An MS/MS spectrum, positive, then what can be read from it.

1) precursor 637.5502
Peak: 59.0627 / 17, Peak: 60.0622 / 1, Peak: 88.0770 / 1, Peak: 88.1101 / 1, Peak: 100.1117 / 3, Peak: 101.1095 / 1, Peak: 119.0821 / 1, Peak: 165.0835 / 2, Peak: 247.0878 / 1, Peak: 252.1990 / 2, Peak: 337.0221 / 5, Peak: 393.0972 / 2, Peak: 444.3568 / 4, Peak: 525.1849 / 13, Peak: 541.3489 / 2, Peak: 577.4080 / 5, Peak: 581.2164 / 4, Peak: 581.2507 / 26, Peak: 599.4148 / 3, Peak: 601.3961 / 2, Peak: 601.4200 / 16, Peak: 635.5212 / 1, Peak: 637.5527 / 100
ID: Ion formula probably C38H73N2O5+. Another ion of the same compound would help confirm this. It comes off at 214 s.

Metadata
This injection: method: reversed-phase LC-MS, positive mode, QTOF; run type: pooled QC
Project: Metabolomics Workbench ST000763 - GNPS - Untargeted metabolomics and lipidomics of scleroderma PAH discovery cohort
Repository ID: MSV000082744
